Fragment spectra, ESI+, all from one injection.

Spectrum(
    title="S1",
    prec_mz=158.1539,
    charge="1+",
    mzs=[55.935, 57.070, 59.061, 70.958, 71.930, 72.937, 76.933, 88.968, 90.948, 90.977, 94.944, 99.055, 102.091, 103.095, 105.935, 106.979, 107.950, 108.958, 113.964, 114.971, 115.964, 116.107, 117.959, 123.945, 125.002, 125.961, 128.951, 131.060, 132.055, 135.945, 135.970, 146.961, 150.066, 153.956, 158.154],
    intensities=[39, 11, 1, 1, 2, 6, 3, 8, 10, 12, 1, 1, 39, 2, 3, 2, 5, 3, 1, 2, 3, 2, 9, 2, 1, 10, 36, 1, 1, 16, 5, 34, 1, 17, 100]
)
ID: Ion C9H20NO+, likely [M+H]+ of C9H19NO; structure open. Observed at 8.8 min.

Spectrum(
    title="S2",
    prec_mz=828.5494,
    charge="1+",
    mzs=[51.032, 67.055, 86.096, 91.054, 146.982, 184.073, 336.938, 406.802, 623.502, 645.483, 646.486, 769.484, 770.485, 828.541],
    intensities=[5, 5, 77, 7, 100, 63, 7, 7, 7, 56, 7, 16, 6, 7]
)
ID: Ion C46H80NNaO8P+, likely [M+Na]+ of C46H80NO8P; structure open. Likely class: Glycerophospholipids. Observed at 8.8 min.
Annotated peaks: 67.055 C5H7+ | 86.096 C5H12N+ | 91.054 C7H7+ | 146.982 C2H5NaO4P+ | 828.541 C46H80NNaO8P+ (precursor)

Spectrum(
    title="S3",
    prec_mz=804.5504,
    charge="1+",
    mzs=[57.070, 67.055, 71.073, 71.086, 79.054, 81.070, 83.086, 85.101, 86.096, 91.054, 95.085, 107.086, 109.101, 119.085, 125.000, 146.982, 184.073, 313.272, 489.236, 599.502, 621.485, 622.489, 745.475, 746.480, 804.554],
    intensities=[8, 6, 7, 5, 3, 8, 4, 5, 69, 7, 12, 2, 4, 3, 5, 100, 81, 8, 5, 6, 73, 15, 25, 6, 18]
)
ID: Ion C44H80NNaO8P+, likely [M+Na]+ of C44H80NO8P; structure open. Observed at 8.8 min.
Annotated peaks: 57.070 C4H9+ | 67.055 C5H7+ | 71.086 C5H11+ | 81.070 C6H9+ | 83.086 C6H11+ | 85.101 C6H13+ | 86.096 C5H12N+ | 91.054 C7H7+ | 95.085 C7H11+ | 109.101 C8H13+ | 146.982 C2H5NaO4P+ | 313.272 C19H37O3+ | 489.236 C25H39NaO6P+ | 745.475 C41H71NaO8P+ (loss of C3H9N) | 804.554 C44H80NNaO8P+ (precursor)

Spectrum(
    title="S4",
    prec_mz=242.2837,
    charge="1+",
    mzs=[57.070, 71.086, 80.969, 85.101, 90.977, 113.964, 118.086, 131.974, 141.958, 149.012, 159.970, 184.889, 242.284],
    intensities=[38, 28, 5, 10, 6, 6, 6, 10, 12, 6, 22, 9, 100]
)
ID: The ion is C16H36N+. This scan alone may not settle the call. Observed at 8.8 min.

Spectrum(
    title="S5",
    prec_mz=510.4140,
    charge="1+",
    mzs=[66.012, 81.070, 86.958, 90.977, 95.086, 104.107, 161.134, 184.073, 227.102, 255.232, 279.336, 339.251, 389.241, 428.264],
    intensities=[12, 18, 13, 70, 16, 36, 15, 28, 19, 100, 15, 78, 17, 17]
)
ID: Tentative composition C30H56NO5+. Observed at 8.8 min.

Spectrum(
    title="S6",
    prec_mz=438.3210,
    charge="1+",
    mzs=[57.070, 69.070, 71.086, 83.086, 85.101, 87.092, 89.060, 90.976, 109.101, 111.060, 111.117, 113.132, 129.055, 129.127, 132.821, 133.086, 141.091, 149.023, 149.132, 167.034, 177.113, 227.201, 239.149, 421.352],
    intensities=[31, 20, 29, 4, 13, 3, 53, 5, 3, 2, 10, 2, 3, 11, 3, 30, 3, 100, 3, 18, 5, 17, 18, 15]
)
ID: Ion C25H44NO5+, likely [M+NH4]+ of C25H40O5; structure open. Observed at 8.8 min.
Annotated peaks: 57.070 C4H9+ | 69.070 C5H9+ | 71.086 C5H11+ | 85.101 C6H13+ | 111.117 C8H15+ | 129.127 C8H17O+ | 149.023 C8H5O3+ | 167.034 C8H7O4+ | 227.201 C14H27O2+

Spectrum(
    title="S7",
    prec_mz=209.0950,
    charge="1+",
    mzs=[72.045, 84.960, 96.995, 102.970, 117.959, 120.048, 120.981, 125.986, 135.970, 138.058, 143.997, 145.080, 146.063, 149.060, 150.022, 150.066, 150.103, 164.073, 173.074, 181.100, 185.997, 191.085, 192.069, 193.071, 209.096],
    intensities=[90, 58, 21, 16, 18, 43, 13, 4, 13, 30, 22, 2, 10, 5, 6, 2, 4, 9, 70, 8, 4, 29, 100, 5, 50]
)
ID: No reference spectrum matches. Tentative formulas, best first: C7H17N2O3S+ 0.82. The first would be C7H16N2O3S as [M+H]+. Under C7H17N2O3S+: assigned ions: 192.069 C7H14NO3S+, 191.085 C7H15N2O2S+, 181.100 C6H17N2O2S+, 173.074 C7H13N2OS+, 164.073 C6H14NO2S+, 150.022 C4H8NO3S+, 146.063 C6H12NOS+, 138.058 C4H12NO2S+, 120.048 C4H10NOS+, 96.995 CH5O3S+, 72.045 C3H6NO+. Precursor loses NH3 to 192.069, H2O to 191.085, 2 H2O to 173.074. Observed at 8.8 min.

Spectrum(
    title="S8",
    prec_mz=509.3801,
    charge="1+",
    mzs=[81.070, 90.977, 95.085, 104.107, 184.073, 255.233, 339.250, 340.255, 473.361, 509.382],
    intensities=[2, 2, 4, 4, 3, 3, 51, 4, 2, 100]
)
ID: Tentative composition C28H54NaO6+. Observed at 8.8 min.
Annotated peaks: 81.070 C6H9+ | 95.085 C7H11+ | 255.233 C16H31O2+ | 339.250 C18H36NaO4+ (loss of C10H18O2) | 509.382 C28H54NaO6+ (precursor)

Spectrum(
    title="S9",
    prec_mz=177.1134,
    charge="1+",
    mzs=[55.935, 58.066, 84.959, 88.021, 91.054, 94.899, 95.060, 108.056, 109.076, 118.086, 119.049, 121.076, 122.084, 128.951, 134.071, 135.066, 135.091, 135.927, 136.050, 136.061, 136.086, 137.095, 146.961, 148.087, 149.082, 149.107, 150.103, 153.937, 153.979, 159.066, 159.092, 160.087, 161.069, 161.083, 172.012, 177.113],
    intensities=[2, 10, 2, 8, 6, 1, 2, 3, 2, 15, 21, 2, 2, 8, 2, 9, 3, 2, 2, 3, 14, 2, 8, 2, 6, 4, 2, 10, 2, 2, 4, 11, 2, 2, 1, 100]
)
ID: The ion is C9H13N4+. This ion alone may not settle the call. Observed at 8.8 min.

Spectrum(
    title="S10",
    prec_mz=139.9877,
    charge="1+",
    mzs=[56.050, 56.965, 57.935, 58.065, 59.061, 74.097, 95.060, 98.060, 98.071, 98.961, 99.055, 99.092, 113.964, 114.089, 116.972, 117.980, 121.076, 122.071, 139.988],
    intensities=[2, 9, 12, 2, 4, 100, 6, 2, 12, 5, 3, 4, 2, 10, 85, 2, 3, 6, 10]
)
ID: Likely inorganic or metal-containing ion. This scan alone may not settle the call. Observed at 8.8 min.

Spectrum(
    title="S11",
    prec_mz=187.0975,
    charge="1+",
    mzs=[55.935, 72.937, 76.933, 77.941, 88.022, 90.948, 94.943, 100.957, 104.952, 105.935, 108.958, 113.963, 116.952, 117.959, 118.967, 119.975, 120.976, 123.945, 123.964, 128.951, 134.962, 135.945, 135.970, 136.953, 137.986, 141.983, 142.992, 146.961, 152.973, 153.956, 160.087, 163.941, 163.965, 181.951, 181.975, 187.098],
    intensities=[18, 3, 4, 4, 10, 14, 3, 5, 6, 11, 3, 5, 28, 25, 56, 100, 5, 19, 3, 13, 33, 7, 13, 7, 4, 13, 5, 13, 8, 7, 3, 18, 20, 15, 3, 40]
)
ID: Likely inorganic or metal-containing ion. Observed at 8.8 min.

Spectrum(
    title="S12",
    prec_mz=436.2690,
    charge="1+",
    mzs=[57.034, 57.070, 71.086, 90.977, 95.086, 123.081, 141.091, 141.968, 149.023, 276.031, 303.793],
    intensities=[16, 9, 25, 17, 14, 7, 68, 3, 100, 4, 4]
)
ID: Ion C24H38NO6+, likely [M+NH4]+ of C24H34O6; structure open. Observed at 8.9 min.
Annotated peaks: 57.034 C3H5O+ | 57.070 C4H9+ | 71.086 C5H11+ | 95.086 C7H11+ | 123.081 C8H11O+ | 141.091 C8H13O2+ | 149.023 C8H5O3+

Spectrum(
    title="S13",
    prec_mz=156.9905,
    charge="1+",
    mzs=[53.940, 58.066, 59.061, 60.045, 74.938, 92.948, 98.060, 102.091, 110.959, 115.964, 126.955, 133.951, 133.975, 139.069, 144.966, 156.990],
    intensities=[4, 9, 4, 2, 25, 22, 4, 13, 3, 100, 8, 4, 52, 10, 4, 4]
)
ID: Likely inorganic or metal-containing ion. Observed at 8.9 min.

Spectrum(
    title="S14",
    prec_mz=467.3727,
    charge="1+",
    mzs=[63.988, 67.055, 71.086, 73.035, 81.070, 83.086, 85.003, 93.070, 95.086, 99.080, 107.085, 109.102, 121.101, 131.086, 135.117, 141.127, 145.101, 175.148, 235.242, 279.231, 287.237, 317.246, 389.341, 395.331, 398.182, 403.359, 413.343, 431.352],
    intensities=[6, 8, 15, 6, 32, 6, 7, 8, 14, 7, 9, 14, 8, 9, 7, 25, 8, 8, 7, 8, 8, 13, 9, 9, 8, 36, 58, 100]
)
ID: Ion C28H51O5+, likely [M+H]+ of C28H50O5; structure open. Observed at 8.9 min.
Annotated peaks: 67.055 C5H7+ | 71.086 C5H11+ | 81.070 C6H9+ | 83.086 C6H11+ | 93.070 C7H9+ | 95.086 C7H11+ | 99.080 C6H11O+ | 107.085 C8H11+ | 109.102 C8H13+ | 121.101 C9H13+ | 131.086 C10H11+ | 135.117 C10H15+ | 141.127 C9H17O+ | 145.101 C11H13+ | 175.148 C13H19+ | 235.242 C17H31+ | 279.231 C18H31O2+ (loss of C10H20O3) | 389.341 C26H45O2+ (loss of C2H6O3) | 395.331 C28H43O+ (loss of H8O4) | 431.352 C28H47O3+ (loss of 2 H2O)

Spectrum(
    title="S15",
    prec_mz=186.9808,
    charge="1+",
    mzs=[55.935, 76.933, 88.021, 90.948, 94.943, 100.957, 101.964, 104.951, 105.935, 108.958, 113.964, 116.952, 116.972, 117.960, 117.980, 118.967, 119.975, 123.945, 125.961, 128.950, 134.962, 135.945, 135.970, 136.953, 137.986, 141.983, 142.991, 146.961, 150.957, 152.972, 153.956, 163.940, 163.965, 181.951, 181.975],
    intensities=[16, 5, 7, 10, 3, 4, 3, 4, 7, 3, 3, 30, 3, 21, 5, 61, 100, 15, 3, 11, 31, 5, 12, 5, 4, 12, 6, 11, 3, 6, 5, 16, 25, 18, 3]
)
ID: Likely inorganic or metal-containing ion. Observed at 8.9 min.

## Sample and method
Species: Homo sapiens
Acquired on: Q Exactive
Dose: dilution factor 1
Method: Luna 1.6 um C18 PS
Material: serum (NIST SRM 1950)
Extract: 80% ethanol
Project: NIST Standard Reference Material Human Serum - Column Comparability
